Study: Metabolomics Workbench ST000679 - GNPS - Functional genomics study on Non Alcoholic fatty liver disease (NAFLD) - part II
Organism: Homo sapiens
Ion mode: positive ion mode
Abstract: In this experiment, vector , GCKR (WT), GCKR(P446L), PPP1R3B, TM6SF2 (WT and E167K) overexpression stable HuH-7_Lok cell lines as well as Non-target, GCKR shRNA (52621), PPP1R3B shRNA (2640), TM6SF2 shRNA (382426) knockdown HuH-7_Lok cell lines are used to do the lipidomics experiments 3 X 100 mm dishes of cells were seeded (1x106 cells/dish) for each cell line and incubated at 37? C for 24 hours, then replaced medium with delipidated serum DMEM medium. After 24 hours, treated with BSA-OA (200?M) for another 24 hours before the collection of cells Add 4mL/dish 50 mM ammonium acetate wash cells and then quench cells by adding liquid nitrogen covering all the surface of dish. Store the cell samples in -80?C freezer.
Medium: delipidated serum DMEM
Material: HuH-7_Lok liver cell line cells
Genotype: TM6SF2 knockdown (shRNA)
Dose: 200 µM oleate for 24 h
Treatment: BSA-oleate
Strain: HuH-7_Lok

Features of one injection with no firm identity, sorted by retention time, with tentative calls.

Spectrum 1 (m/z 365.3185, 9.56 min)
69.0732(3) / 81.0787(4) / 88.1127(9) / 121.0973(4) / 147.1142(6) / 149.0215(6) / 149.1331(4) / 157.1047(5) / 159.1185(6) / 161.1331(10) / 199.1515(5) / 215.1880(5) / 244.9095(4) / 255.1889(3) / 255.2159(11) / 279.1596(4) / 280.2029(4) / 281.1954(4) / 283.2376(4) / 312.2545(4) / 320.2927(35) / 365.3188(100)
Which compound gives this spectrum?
Small ions: 161.1331 C12H17+, 149.1331 C11H17+, 88.1127 C5H14N+.

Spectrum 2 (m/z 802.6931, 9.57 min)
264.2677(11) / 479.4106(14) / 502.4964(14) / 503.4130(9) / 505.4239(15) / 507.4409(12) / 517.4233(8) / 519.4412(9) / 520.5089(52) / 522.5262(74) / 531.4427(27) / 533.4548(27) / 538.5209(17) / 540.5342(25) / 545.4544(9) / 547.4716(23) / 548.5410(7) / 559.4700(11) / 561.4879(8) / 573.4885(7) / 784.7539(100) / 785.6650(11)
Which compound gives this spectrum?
Ion formula probably C50H92NO6+.
Fragment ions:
264.2677 = C18H34N+
479.4106 = C30H55O4+
502.4964 = C34H64NO+
505.4239 = C32H57O4+
507.4409 = C32H59O4+
517.4233 = C33H57O4+
519.4412 = C33H59O4+
520.5089 = C34H66NO2+
522.5262 = C34H68NO2+
531.4427 = C34H59O4+
533.4548 = C34H61O4+
538.5209 = C34H68NO3+
540.5342 = C34H70NO3+
545.4544 = C35H61O4+
547.4716 = C35H63O4+
548.5410 = C36H70NO2+
559.4700 = C36H63O4+
561.4879 = C36H65O4+
573.4885 = C37H65O4+
785.6650 = C50H89O6+ (NH3 lost)

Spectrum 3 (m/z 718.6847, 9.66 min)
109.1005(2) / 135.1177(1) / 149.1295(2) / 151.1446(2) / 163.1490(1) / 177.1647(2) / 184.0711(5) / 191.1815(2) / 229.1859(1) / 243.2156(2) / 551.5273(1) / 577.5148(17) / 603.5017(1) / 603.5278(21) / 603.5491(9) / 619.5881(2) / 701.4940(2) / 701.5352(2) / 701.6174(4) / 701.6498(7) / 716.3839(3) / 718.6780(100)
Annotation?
Small ions: 163.1490 C12H19+, 135.1177 C10H15+, 109.1005 C8H13+.
